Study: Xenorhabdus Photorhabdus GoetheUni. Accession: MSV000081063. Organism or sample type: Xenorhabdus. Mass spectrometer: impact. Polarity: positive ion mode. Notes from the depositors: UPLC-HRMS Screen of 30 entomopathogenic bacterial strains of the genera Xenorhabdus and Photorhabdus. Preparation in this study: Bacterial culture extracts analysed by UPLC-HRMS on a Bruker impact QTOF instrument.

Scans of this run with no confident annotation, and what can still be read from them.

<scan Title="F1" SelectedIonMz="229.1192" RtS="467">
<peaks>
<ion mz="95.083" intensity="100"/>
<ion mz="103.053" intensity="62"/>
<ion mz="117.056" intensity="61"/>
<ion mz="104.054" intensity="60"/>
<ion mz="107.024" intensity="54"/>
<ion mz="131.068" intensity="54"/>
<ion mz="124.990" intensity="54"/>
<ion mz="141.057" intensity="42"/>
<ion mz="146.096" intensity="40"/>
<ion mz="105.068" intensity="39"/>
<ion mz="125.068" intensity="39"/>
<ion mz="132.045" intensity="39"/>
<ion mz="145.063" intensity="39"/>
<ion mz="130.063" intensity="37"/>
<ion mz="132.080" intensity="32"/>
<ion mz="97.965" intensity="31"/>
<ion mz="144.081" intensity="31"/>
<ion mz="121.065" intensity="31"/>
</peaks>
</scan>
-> Best ion formula, uncertain: C13H18NaO2+. This ion alone may not settle the call. Some main peaks are unassigned, so the spectrum may be mixed.

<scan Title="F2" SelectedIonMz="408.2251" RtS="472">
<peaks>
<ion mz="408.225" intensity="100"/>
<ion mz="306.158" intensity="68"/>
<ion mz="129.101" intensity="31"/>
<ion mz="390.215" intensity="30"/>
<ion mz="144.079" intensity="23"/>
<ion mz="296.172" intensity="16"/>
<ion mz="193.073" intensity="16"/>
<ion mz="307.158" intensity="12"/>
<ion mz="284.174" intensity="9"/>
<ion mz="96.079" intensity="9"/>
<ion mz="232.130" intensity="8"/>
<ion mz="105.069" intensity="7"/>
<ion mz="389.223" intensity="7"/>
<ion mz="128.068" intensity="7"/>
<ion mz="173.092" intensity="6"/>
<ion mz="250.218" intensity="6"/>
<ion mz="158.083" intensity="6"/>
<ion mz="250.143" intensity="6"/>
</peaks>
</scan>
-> Precursor loses H2O to 390.215. Candidate ion formulas, none certain: C22H29F3N3O+ (97% of fragment height). The first would be C22H28F3N3O as [M+H]+. If C22H29F3N3O+: fragments: 390.215 C22H27F3N3+, 307.158 C17H21F2N2O+, 296.172 C18H22N3O+, 284.174 C17H22N3O+, 232.130 C12H17F3N+, 128.068 C4H9F3N+, 96.079 C6H10N+. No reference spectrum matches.

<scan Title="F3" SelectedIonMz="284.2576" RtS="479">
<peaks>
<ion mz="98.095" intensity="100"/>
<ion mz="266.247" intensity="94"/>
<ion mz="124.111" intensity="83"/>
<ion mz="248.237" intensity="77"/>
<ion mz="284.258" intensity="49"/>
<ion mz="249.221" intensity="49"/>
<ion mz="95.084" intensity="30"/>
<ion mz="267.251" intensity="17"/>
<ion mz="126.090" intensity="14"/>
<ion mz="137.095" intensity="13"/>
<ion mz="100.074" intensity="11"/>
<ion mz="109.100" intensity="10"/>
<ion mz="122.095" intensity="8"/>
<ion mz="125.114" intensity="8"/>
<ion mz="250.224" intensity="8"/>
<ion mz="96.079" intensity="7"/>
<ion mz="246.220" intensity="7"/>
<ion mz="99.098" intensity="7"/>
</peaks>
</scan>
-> Tentatively Streptoaminal-8n, CCCCCCCCC1CC(O)CC2(CCCCN2)O1 or a related isomer (C17H33NO2, [M+H]+). Estimated probability 0.51.
Ranked candidates for C17H33NO2 [M+H]+: 0.26 Streptoaminal-8n, CCCCCCCCC1CC(O)CC2(CCCCN2)O1 | 0.74 other
Peak assignments: m/z 95.084 C7H11+ | m/z 96.079 C6H10N+ | m/z 98.095 C6H12N+ | m/z 100.074 C5H10NO+ | m/z 109.100 C8H13+ | m/z 122.095 C8H12N+ | m/z 124.111 C8H14N+ | m/z 126.090 C7H12NO+ | m/z 137.095 C9H13O+ | m/z 248.237 C17H30N+ | m/z 249.221 C17H29O+ | m/z 266.247 C17H32NO+ | m/z 284.258 C17H34NO2+ precursor

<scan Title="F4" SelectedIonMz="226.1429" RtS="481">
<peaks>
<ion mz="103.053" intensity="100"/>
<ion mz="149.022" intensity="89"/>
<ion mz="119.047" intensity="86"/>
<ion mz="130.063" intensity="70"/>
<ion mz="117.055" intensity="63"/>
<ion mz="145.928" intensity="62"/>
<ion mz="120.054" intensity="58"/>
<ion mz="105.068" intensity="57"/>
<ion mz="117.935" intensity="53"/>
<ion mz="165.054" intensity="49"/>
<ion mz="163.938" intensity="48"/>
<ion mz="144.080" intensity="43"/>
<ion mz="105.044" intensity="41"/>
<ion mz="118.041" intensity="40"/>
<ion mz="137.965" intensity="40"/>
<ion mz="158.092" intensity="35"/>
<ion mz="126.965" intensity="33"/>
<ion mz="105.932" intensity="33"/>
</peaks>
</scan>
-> Best ion formula, uncertain: C12H20NO3+. Some main peaks are unassigned, so the spectrum may be mixed.

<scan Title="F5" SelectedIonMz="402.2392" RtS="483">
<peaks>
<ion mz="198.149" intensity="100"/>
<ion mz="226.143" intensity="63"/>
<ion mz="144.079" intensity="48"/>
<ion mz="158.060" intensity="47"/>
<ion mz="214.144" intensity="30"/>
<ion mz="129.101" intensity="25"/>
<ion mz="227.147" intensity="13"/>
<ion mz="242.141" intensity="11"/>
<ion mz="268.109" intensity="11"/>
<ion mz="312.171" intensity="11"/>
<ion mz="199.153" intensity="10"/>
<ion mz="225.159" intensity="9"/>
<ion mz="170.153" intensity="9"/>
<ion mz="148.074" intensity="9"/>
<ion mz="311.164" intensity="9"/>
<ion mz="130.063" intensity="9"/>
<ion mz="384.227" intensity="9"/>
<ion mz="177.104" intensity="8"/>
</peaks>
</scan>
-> Candidate ion formulas, none certain: C19H36N3O4S+ (100% of fragment height). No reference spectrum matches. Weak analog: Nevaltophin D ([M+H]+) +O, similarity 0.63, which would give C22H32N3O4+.

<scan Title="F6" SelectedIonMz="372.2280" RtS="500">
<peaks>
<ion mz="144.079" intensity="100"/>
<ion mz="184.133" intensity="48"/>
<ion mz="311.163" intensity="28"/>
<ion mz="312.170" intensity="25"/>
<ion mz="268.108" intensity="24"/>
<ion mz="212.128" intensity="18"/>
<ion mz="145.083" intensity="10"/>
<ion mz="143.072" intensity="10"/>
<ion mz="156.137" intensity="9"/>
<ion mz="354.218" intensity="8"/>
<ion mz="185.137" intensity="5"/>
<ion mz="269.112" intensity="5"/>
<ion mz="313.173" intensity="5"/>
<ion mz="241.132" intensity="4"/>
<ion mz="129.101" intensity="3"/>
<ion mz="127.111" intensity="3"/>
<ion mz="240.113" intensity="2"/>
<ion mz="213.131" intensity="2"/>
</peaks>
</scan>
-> Best ion formula, uncertain: C21H30N3O3+. Estimated probability 0.67.
Peak assignments: m/z 144.079 C10H10N+ | m/z 156.137 C9H18NO+ | m/z 184.133 C10H18NO2+ | m/z 212.128 C11H18NO3+ | m/z 241.132 C15H17N2O+ | m/z 311.163 C20H23O3+ | m/z 312.170 C18H22N3O2+ | m/z 354.218 C21H28N3O2+

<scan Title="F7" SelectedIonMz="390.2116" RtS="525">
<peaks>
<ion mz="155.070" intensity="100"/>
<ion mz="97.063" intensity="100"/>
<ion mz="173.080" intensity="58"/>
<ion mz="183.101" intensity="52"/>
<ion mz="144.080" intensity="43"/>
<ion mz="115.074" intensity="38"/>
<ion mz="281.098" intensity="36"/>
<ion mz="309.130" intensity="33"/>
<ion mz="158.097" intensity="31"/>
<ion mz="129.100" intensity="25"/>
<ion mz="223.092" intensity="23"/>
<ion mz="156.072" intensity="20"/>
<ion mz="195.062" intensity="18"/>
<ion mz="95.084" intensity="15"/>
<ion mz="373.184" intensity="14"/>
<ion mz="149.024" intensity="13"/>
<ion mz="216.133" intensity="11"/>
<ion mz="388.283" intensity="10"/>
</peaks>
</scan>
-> Best ion formula, uncertain: C18H32NO8+. This ion alone may not settle the call. Estimated probability 0.56.
Peak assignments: m/z 95.084 C7H11+ | m/z 97.063 C6H9O+ | m/z 115.074 C6H11O2+ | m/z 155.070 C8H11O3+ | m/z 173.080 C8H13O4+ | m/z 183.101 C10H15O3+ | m/z 195.062 C10H11O4+ | m/z 309.130 C16H21O6+ | m/z 373.184 C18H29O8+

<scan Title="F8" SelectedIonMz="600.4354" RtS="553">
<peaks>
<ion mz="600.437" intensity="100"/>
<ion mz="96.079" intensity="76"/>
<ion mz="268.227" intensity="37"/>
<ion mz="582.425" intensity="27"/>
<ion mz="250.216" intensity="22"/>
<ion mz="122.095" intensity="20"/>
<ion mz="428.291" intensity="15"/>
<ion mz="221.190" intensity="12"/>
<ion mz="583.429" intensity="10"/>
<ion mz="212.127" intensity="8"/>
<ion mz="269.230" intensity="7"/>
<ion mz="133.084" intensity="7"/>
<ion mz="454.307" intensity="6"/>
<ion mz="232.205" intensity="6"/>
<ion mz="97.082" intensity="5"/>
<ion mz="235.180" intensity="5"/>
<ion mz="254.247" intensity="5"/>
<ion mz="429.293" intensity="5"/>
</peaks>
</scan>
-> Precursor loses H2O to 582.425. Candidate ion formulas, none certain: C35H58N3O5+ (94% of fragment height). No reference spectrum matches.

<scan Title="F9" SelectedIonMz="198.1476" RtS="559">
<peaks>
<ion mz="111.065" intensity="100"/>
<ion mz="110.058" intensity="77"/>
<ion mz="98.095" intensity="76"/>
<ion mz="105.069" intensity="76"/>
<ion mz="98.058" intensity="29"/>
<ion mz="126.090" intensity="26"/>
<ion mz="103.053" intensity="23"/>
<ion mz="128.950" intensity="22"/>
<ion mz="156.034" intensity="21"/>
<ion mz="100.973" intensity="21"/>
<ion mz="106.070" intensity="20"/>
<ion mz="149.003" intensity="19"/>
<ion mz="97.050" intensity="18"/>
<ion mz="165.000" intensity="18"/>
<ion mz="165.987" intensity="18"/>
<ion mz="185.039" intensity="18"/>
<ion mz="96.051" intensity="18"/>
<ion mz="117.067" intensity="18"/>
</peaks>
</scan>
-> Best ion formula, uncertain: C11H20NO2+. Some main peaks are unassigned, so the spectrum may be mixed.

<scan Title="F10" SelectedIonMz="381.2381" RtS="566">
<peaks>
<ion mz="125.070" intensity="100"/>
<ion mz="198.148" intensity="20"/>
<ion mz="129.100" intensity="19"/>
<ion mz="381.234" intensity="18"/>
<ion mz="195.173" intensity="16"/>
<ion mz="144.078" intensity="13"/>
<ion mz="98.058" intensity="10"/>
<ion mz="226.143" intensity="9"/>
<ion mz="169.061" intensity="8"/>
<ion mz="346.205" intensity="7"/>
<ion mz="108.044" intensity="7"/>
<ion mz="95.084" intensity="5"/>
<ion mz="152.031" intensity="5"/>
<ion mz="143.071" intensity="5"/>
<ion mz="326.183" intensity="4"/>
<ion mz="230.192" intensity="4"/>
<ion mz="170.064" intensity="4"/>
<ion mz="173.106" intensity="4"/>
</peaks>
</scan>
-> Candidate ion formulas, none certain: C17H37N2O5S+ (92% of fragment height). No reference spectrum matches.

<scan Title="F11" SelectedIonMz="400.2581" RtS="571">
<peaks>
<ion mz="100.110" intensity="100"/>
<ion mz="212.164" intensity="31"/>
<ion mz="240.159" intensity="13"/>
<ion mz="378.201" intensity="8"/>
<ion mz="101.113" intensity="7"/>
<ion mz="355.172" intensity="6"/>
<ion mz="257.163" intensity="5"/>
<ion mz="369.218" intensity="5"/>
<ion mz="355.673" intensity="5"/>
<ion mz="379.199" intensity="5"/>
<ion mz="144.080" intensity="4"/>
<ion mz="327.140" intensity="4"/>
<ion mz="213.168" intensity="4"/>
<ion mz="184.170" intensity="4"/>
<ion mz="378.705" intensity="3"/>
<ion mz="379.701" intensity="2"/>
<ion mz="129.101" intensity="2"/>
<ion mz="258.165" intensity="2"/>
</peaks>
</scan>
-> Fragments with one fitting formula: 100.110 C6H14N+. Candidate ion formulas, none certain: C21H39NO4P+ (58% of fragment height). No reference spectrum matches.

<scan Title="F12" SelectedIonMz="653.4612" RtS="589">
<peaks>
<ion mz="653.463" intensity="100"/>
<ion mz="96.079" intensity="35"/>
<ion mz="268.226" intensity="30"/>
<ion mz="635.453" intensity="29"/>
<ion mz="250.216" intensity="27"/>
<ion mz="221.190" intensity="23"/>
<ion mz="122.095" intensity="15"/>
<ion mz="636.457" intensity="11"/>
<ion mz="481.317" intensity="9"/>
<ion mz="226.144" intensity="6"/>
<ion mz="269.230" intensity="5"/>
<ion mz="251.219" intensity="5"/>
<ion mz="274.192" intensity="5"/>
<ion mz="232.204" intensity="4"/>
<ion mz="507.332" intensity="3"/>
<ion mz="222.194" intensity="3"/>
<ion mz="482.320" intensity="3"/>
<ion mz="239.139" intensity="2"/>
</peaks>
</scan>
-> Precursor loses H2O to 635.453. Candidate ion formulas, none certain: C38H61N4O5+ (100% of fragment height). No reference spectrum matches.

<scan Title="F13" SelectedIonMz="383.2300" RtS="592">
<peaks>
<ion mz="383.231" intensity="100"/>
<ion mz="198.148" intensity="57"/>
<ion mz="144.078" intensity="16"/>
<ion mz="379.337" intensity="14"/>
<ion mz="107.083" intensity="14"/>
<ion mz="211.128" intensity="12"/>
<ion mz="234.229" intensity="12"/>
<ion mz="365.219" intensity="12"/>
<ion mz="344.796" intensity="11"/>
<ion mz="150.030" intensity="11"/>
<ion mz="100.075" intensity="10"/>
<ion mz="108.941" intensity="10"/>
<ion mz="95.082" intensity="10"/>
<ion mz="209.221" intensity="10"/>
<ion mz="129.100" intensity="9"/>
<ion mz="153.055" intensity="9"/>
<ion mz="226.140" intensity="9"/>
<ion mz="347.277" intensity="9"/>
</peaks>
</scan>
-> Precursor loses H2O to 365.219. No confident formula. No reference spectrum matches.

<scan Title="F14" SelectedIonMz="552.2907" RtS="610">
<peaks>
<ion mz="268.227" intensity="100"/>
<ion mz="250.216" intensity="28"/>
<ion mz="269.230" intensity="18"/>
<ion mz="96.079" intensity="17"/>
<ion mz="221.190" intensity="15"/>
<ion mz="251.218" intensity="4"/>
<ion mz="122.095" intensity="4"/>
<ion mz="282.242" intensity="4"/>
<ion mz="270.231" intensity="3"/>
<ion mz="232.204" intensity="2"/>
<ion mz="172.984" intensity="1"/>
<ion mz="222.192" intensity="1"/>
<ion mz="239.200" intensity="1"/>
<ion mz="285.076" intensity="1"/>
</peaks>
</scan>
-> Candidate ion formulas, none certain: C30H43NNaO7+ (100% of fragment height). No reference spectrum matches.

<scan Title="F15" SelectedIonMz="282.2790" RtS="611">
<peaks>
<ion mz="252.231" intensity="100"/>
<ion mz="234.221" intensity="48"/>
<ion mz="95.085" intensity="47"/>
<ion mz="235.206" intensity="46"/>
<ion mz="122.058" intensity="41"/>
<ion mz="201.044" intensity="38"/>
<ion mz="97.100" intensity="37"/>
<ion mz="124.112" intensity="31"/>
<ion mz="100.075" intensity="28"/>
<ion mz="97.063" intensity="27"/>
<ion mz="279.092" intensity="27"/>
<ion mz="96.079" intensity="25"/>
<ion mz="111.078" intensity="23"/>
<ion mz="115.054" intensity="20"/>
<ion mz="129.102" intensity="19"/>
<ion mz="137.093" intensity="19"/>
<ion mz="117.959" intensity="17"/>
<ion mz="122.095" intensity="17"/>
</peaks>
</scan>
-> Best ion formula, uncertain: C18H36NO+.

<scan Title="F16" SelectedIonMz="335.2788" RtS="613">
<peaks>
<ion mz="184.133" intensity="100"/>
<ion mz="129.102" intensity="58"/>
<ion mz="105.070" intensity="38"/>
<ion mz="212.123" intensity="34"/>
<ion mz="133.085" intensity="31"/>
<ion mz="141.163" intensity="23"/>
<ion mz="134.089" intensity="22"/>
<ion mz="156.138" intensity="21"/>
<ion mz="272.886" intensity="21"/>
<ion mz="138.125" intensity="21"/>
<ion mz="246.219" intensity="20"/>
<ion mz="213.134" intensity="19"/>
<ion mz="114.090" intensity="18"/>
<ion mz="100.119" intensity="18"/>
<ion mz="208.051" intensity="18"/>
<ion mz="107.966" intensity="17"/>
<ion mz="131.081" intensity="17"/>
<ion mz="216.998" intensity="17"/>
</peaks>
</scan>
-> Fragments with one fitting formula: 141.163 C10H21+. No confident formula. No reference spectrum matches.

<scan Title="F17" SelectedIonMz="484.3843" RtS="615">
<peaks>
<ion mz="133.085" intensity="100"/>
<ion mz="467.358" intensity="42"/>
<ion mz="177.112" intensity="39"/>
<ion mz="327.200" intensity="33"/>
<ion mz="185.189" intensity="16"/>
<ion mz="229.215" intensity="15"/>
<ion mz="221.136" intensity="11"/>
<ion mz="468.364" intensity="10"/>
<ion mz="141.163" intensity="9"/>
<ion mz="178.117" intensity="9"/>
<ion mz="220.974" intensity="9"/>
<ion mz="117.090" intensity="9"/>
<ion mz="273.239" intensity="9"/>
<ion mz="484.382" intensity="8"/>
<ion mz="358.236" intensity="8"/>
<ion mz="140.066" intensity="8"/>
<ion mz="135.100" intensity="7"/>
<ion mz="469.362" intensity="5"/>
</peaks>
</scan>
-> Tentatively CCCCCCCCCCOCCOCCOCCOCCOCCOCCOCCO or a related isomer (C24H50O8, [M+NH4]+). Likely class: Organooxygen compounds. Estimated probability 0.52.
Ranked candidates for C24H50O8 [M+NH4]+: 0.52 CCCCCCCCCCOCCOCCOCCOCCOCCOCCOCCO | 0.04 CC(C)CCCCCCCOCCOCCOCCOCCOCCOCCOCCO | 0.44 other
Peak assignments: m/z 117.090 C6H13O2+ | m/z 133.085 C6H13O3+ | m/z 135.100 C6H15O3+ | m/z 141.163 C10H21+ | m/z 177.112 C8H17O4+ | m/z 185.189 C12H25O+ | m/z 221.136 C10H21O5+ | m/z 229.215 C14H29O2+ | m/z 327.200 C14H31O8+ | m/z 467.358 C24H51O8+ | m/z 484.382 C24H54NO8+ precursor

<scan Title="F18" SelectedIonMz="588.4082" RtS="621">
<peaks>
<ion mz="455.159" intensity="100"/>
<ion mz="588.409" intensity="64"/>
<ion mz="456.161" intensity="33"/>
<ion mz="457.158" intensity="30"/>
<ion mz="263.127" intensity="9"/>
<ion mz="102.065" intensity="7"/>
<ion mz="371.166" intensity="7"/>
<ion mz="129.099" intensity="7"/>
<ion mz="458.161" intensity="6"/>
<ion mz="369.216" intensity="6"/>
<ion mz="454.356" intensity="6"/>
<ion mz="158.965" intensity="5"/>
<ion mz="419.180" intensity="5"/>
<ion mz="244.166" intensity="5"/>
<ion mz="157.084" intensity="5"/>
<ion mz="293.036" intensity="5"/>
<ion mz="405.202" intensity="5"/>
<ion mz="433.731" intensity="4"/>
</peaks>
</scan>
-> Best ion formula, uncertain: C30H55N5NaO5+. This ion alone may not settle the call. Some main peaks are unassigned, so the spectrum may be mixed.

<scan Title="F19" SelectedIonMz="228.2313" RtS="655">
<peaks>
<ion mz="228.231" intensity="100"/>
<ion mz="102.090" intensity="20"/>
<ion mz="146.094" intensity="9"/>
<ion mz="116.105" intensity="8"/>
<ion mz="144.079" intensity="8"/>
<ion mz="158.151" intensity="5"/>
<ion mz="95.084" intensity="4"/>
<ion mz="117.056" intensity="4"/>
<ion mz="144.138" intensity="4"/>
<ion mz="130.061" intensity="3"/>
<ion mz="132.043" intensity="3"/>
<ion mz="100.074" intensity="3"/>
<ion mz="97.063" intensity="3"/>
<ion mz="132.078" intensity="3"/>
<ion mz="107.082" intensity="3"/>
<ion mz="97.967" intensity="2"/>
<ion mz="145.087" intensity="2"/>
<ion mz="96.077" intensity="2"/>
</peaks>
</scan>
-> Best ion formula, uncertain: C14H30NO+. This scan alone may not settle the call. Estimated probability 0.85.
Ranked candidates for C14H29NO [M+H]+: 0.18 Tetradecanamide, CCCCCCCCCCCCCC(N)=O | 0.82 other
Peak assignments: m/z 95.084 C7H11+ | m/z 97.063 C6H9O+ | m/z 100.074 C5H10NO+ | m/z 102.090 C5H12NO+ | m/z 116.105 C6H14NO+ | m/z 144.138 C8H18NO+ | m/z 158.151 C9H20NO+ | m/z 228.231 C14H30NO+ precursor

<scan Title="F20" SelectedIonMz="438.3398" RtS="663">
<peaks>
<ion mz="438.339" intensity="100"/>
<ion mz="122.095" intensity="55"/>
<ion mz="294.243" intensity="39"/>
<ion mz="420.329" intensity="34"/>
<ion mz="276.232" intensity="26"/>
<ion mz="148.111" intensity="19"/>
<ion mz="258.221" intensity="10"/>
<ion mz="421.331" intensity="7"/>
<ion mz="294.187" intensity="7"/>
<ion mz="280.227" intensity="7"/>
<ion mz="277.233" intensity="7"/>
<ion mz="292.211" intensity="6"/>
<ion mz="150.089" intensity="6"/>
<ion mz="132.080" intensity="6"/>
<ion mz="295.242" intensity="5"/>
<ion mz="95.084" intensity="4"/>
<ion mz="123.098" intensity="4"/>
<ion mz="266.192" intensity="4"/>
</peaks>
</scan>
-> Precursor loses H2O to 420.329. Fragments with one fitting formula: 148.111 C10H14N+. No confident formula. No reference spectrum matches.

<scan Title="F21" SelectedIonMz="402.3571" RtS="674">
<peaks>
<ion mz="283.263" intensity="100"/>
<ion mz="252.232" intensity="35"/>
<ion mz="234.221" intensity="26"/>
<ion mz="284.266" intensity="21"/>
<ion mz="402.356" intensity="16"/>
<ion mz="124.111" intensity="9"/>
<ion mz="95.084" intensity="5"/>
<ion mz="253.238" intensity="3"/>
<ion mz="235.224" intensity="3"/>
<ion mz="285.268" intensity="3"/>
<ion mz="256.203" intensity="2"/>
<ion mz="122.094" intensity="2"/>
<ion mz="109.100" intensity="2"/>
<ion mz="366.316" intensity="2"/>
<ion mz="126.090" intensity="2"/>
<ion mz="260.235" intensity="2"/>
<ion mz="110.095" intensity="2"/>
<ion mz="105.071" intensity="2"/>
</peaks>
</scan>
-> Tentatively 2-hexadecanoyloxyethyl-bis(2-hydroxyethyl)-methylazanium, CCCCCCCCCCCCCCCC(=O)OCC[N+](C)(CCO)CCO or a related isomer (C23H48NO4, [M]+). This scan alone may not settle the call. Estimated probability 0.64.
Ranked candidates: 0.64 2-hexadecanoyloxyethyl-bis(2-hydroxyethyl)-methylazanium, CCCCCCCCCCCCCCCC(=O)OCC[N+](C)(CCO)CCO as [M]+ | 0.03 2-[2-[2-(methylamino)ethoxy]ethoxy]ethyl hexadecanoate, CCCCCCCCCCCCCCCC(=O)OCCOCCOCCNC as [M+H]+ | 0.33 other
Peak assignments: m/z 95.084 C7H11+ | m/z 124.111 C8H14N+ | m/z 283.263 C18H35O2+ | m/z 402.356 C23H48NO4+ precursor

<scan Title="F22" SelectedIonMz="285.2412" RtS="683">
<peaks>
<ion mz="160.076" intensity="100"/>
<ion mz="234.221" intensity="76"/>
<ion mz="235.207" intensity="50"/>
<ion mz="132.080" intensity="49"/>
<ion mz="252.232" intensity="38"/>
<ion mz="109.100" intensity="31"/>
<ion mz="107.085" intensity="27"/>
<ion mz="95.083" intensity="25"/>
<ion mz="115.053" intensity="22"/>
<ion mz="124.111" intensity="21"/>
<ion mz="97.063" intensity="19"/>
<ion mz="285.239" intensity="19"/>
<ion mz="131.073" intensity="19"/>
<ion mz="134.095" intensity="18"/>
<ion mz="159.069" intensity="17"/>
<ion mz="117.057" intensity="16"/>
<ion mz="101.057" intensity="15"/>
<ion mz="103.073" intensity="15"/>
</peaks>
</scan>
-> Best ion formula, uncertain: C17H33O3+. This scan alone may not settle the call.

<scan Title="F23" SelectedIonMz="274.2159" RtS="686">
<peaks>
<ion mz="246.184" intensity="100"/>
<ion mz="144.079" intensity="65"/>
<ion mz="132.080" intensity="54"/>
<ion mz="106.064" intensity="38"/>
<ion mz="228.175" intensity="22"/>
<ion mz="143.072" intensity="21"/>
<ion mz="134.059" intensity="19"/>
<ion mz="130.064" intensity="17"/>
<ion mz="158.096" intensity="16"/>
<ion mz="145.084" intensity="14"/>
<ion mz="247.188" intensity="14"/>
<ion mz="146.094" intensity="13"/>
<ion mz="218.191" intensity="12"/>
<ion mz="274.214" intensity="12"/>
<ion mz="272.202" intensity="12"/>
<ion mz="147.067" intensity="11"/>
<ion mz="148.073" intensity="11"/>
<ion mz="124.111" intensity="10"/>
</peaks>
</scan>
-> Best ion formula, uncertain: C18H28NO+. Estimated probability 0.77.
Peak assignments: m/z 106.064 C7H8N+ | m/z 124.111 C8H14N+ | m/z 130.064 C9H8N+ | m/z 132.080 C9H10N+ | m/z 134.059 C8H8NO+ | m/z 144.079 C10H10N+ | m/z 146.094 C10H12N+ | m/z 148.073 C9H10NO+ | m/z 158.096 C11H12N+ | m/z 218.191 C15H24N+ | m/z 228.175 C16H22N+ | m/z 246.184 C16H24NO+ | m/z 274.214 C18H28NO+ precursor

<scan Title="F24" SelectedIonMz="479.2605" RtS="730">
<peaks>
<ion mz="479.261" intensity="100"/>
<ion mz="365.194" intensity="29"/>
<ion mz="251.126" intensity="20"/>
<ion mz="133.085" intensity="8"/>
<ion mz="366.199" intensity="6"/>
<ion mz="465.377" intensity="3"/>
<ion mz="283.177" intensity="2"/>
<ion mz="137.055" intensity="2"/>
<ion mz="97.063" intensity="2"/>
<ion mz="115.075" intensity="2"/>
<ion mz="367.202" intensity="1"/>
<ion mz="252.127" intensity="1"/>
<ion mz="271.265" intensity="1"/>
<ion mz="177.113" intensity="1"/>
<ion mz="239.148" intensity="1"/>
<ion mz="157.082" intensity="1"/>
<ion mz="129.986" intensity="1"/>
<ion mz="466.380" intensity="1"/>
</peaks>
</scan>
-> Best ion formula, uncertain: C24H40NaO8+. This ion alone may not settle the call. Estimated probability 0.83.
Peak assignments: m/z 97.063 C6H9O+ | m/z 115.075 C6H11O2+ | m/z 133.085 C6H13O3+ | m/z 137.055 C6H10NaO2+ | m/z 479.261 C24H40NaO8+ precursor

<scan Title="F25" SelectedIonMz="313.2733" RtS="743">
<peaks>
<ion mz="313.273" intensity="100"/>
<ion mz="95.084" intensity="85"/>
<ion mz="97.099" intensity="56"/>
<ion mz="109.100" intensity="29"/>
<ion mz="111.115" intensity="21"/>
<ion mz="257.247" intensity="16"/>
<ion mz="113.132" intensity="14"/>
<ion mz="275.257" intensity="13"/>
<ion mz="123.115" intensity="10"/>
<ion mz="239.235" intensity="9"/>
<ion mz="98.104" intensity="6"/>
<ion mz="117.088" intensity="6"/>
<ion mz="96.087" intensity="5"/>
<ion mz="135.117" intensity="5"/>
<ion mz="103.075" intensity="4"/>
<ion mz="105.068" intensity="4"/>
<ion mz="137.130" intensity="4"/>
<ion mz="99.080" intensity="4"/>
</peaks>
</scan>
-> A weak lead: MG 16:0, C19H38O4, [M+H-H2O]+. Estimated probability 0.69.
Peak assignments: m/z 95.084 C7H11+ | m/z 97.099 C7H13+ | m/z 99.080 C6H11O+ | m/z 103.075 C5H11O2+ | m/z 105.068 C8H9+ | m/z 109.100 C8H13+ | m/z 111.115 C8H15+ | m/z 113.132 C8H17+ | m/z 123.115 C9H15+ | m/z 135.117 C10H15+ | m/z 137.130 C10H17+ | m/z 239.235 C16H31O+ | m/z 257.247 C16H33O2+ | m/z 275.257 C16H35O3+ | m/z 313.273 C19H37O3+ precursor
